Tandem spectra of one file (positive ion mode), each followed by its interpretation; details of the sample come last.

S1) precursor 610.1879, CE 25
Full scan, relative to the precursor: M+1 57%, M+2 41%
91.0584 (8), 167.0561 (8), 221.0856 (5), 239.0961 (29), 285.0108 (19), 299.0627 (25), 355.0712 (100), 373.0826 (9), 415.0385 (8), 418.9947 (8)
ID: Likely siloxane background ion. (p = 0.95). Elutes at 264 s.

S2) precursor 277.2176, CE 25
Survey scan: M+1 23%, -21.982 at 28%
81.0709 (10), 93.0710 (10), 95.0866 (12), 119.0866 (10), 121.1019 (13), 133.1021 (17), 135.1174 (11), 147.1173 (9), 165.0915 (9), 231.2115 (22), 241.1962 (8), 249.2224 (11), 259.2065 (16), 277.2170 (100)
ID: Composition C18H29O2+; not identified further. (p = 1.00). Elutes at 264 s.
Peak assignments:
  277.2170 precursor
  241.1962 C18H25+ (2 H2O lost)
  165.0915 C10H13O2+
  147.1173 C11H15+
  135.1174 C10H15+
  133.1021 C10H13+
  121.1019 C9H13+
  119.0866 C9H11+
  95.0866 C7H11+
  93.0710 C7H9+
  81.0709 C6H9+

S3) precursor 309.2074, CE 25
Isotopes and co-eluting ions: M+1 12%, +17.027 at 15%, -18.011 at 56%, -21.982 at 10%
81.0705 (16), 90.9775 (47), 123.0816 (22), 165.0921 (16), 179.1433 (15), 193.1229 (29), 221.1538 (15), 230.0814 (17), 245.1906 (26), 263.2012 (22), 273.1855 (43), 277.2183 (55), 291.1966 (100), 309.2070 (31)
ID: Ion formula probably C18H29O4+. This spectrum alone may not be enough to confirm it. Elutes at 264 s.

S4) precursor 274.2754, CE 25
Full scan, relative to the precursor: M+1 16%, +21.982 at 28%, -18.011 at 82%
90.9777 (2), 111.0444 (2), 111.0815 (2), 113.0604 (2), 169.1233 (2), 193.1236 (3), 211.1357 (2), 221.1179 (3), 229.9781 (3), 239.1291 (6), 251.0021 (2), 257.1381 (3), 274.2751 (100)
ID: Ion formula probably C16H36NO2+. Elutes at 264 s.

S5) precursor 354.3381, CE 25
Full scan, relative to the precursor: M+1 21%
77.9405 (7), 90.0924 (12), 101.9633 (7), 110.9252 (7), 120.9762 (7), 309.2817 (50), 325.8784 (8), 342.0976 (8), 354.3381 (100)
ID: Composition C22H44NO2+; not identified further. This scan alone may not settle the call. (p = 0.94). Elutes at 265 s.
Peak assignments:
  354.3381 precursor
  309.2817 C20H37O2+ (C2H7N lost)
  90.0924 C4H12NO+

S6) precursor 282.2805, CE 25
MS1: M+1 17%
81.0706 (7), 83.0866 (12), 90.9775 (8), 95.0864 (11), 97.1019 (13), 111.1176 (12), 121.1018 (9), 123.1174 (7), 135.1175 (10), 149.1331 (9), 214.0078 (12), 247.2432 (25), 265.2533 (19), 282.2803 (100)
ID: Composition C18H36NO+; not identified further. Class: Fatty Acyls. (p = 1.00). Elutes at 265 s.
Peak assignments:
  282.2803 precursor
  247.2432 C18H31+ (H2O + NH3 lost)
  149.1331 C11H17+
  135.1175 C10H15+
  123.1174 C9H15+
  121.1018 C9H13+
  111.1176 C8H15+
  97.1019 C7H13+
  95.0864 C7H11+
  83.0866 C6H11+
  81.0706 C6H9+

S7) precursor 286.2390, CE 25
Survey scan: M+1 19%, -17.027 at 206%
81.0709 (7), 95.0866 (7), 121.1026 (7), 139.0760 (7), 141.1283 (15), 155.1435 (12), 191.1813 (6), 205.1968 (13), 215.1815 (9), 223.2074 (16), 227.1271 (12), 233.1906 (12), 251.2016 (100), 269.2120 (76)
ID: Likely formula C16H28O3 ([M+NH4]+, ion C16H32NO3+). Elutes at 265 s.

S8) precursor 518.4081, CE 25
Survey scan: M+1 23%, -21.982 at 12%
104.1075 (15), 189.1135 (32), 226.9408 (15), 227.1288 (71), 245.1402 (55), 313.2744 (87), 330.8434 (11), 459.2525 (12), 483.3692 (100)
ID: Ion formula probably C28H56NO7+. This spectrum alone may not be enough to confirm it. Elutes at 265 s.

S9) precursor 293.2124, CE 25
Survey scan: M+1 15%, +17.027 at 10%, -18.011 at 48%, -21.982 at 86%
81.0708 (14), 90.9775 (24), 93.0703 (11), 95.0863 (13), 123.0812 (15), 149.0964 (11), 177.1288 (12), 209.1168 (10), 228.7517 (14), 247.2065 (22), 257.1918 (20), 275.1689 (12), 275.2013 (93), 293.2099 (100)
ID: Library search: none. No formula scored well. Losses from the precursor: 2 H2O to 257.1918, CH2O2 to 247.2065. Small ions: 123.0812 C8H11O+, 95.0863 C7H11+, 93.0703 C7H9+, 81.0708 C6H9+. Elutes at 266 s.

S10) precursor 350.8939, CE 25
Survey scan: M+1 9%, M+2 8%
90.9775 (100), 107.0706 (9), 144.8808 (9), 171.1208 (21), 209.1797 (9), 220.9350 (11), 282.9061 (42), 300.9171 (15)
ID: Likely inorganic or metal-containing ion. (p = 0.80). Elutes at 266 s.

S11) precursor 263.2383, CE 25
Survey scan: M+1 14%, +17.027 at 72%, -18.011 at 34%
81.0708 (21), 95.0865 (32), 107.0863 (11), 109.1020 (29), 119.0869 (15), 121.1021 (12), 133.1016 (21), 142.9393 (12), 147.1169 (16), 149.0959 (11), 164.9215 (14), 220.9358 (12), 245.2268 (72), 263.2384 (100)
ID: Composition C18H31O+; not identified further. Class: Fatty Acyls. (p = 1.00). Elutes at 266 s.
Peak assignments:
  263.2384 precursor
  133.1016 C10H13+
  121.1021 C9H13+
  119.0869 C9H11+
  109.1020 C8H13+
  107.0863 C8H11+
  95.0865 C7H11+
  81.0708 C6H9+

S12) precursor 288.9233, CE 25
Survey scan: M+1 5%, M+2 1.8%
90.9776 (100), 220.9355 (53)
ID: Likely inorganic or metal-containing ion. (p = 0.65). Elutes at 267 s.

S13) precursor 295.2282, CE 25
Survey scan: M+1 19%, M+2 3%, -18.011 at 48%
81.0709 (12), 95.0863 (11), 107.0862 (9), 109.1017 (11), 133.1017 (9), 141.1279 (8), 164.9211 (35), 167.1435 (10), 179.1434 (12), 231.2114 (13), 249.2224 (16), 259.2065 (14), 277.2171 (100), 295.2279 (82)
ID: Likely formula C18H30O3 ([M+H]+, ion C18H31O3+). Elutes at 267 s.

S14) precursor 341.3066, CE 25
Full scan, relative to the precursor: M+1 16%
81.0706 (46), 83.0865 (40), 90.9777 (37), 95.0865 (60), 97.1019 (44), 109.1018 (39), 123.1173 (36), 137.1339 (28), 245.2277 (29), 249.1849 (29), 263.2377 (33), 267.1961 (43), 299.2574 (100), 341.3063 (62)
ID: Composition C21H41O3+; not identified further. (p = 1.00). Elutes at 267 s.
Peak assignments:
  341.3063 precursor
  245.2277 C18H29+ (C3H12O3 lost)
  137.1339 C10H17+
  123.1173 C9H15+
  109.1018 C8H13+
  97.1019 C7H13+
  95.0865 C7H11+
  83.0865 C6H11+
  81.0706 C6H9+

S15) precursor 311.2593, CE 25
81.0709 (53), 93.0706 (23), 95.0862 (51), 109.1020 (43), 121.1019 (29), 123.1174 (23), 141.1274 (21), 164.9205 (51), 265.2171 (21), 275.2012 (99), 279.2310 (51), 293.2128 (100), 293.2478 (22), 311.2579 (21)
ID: Ion formula probably C19H35O3+. This spectrum alone may not be enough to confirm it. (p = 0.84) The spectrum may be mixed. Elutes at 267 s.
Peak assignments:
  311.2579 precursor
  123.1174 C9H15+
  121.1019 C9H13+
  109.1020 C8H13+
  95.0862 C7H11+
  93.0706 C7H9+
  81.0709 C6H9+

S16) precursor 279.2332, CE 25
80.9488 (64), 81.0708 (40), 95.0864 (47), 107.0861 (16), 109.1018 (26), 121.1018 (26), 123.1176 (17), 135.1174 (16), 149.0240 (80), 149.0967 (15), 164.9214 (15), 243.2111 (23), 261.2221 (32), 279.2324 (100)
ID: Composition C18H31O2+; not identified further. Class: Fatty Acyls. (p = 1.00) The spectrum may be mixed. Elutes at 268 s.
Peak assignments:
  279.2324 precursor
  149.0967 C10H13O+
  135.1174 C10H15+
  123.1176 C9H15+
  121.1018 C9H13+
  109.1018 C8H13+
  107.0861 C8H11+
  95.0864 C7H11+
  81.0708 C6H9+

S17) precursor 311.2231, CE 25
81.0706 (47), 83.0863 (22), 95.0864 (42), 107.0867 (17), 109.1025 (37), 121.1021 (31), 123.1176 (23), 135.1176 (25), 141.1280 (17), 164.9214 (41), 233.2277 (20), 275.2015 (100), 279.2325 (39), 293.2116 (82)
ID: Composition C18H31O4+; not identified further. (p = 1.00) The spectrum may be mixed. Elutes at 269 s.
Peak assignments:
  233.2277 C17H29+ (CH2O4 lost)
  141.1280 C9H17O+
  135.1176 C10H15+
  123.1176 C9H15+
  121.1021 C9H13+
  109.1025 C8H13+
  107.0867 C8H11+
  95.0864 C7H11+
  83.0863 C6H11+
  81.0706 C6H9+

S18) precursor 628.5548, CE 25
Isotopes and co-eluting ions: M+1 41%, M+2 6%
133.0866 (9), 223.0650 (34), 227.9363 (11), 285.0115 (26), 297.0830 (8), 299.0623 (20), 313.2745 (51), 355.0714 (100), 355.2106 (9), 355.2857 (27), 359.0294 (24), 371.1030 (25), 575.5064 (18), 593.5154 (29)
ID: Likely siloxane background ion. (p = 0.95). Elutes at 269 s.

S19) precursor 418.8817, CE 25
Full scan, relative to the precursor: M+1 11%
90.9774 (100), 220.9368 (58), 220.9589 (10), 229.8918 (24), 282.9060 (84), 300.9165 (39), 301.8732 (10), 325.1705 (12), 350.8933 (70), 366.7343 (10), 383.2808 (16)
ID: Likely inorganic or metal-containing ion. (p = 0.80). Elutes at 269 s.

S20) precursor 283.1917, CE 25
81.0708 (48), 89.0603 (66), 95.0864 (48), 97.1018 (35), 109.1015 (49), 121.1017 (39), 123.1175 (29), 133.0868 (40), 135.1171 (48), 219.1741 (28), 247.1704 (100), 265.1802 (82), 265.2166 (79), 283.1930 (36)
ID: Likely formula C16H26O4 ([M+H]+, ion C16H27O4+). (p = 0.75) The spectrum may be mixed. Elutes at 269 s.
Peak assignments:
  283.1930 precursor
  247.1704 C16H23O2+ (2 H2O lost)
  135.1171 C10H15+
  123.1175 C9H15+
  121.1017 C9H13+
  109.1015 C8H13+
  97.1018 C7H13+
  95.0864 C7H11+
  81.0708 C6H9+

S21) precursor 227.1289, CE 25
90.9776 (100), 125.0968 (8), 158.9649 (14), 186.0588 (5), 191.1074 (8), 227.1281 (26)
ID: Ion formula probably C12H19O4+. May be an in-source fragment. Much of the strong signal is not assigned to this ion. The spectrum may be mixed. Elutes at 269 s.

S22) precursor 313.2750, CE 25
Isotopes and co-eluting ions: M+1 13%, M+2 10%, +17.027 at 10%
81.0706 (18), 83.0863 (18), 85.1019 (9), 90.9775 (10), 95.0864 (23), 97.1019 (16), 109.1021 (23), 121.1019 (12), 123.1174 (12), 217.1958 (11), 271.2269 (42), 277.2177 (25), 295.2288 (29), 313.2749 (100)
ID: Composition C19H37O3+; not identified further. May be an in-source fragment. (p = 0.99). Elutes at 269 s.
Peak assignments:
  313.2749 precursor
  123.1174 C9H15+
  121.1019 C9H13+
  109.1021 C8H13+
  97.1019 C7H13+
  95.0864 C7H11+
  85.1019 C6H13+
  83.0863 C6H11+
  81.0706 C6H9+

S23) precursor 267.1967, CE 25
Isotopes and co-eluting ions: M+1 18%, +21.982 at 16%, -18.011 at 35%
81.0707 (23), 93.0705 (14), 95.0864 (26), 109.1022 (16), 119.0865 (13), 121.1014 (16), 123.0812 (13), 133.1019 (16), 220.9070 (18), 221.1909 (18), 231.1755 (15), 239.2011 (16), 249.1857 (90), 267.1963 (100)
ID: Composition C16H27O3+; not identified further. (p = 1.00). Elutes at 269 s.
Peak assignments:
  267.1963 precursor
  231.1755 C16H23O+ (2 H2O lost)
  221.1909 C15H25O+ (CH2O2 lost)
  133.1019 C10H13+
  123.0812 C8H11O+
  121.1014 C9H13+
  119.0865 C9H11+
  109.1022 C8H13+
  95.0864 C7H11+
  93.0705 C7H9+
  81.0707 C6H9+

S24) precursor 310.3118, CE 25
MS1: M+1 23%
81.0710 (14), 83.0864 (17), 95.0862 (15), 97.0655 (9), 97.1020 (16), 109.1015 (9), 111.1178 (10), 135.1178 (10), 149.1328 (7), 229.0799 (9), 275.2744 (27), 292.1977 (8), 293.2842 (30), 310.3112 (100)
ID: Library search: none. No formula scored well. Small ions: 111.1178 C8H15+, 97.1020 C7H13+, 97.0655 C6H9O+, 95.0862 C7H11+, 83.0864 C6H11+, 81.0710 C6H9+. Elutes at 270 s.

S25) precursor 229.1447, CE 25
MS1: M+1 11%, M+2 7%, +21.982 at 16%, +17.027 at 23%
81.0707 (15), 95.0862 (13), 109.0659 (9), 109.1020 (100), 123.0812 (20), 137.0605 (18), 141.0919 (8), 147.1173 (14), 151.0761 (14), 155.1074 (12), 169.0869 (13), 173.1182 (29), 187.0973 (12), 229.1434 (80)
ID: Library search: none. Candidate ion formulas, none certain: C12H21O4+ (score 0.82, explains 74%). Top candidate: [M+H]+ of C12H20O4. Under C12H21O4+: fragments: 187.0973 C9H15O4+, 173.1182 C9H17O3+, 169.0869 C9H13O3+, 155.1074 C9H15O2+, 151.0761 C9H11O2+, 147.1173 C11H15+, 141.0919 C8H13O2+, 123.0812 C8H11O+, 109.1020 C8H13+, 109.0659 C7H9O+, 95.0862 C7H11+, 81.0707 C6H9+. Losses from the precursor: C3H6 to 187.0973. Elutes at 270 s.

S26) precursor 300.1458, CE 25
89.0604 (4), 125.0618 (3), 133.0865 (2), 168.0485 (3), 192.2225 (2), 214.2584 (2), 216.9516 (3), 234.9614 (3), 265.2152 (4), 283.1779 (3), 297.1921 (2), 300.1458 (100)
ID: Ion formula probably C14H22NO6+. This spectrum alone may not be enough to confirm it. The spectrum may be mixed. Elutes at 270 s.

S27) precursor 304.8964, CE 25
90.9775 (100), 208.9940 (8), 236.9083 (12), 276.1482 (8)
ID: Likely inorganic or metal-containing ion. (p = 0.65). Elutes at 270 s.

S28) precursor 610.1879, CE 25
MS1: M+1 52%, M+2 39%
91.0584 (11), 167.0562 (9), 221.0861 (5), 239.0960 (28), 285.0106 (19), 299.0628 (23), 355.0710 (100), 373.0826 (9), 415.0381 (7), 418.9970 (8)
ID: Likely siloxane background ion. (p = 0.95). Elutes at 271 s.

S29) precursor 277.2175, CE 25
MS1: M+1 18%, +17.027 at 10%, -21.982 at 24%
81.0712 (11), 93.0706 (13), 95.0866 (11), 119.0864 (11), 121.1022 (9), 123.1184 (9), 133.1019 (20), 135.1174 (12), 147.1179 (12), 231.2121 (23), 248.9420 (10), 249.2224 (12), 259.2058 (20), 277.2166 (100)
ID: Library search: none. No formula scored well. Losses from the precursor: CO to 249.2224, CH2O2 to 231.2121. Small ions: 147.1179 C11H15+, 135.1174 C10H15+, 133.1019 C10H13+, 123.1184 C9H15+, 121.1022 C9H13+, 119.0864 C9H11+, 95.0866 C7H11+, 93.0706 C7H9+. Elutes at 271 s.

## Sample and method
Sample origin: Mus musculus
Acquired on: Thermo Q Exactive Plus Orbitrap
Method: positive mode, reversed phase C18
Time: 16 weeks
Material: liver
Genotype: wild type
Treatment: normal diet
Run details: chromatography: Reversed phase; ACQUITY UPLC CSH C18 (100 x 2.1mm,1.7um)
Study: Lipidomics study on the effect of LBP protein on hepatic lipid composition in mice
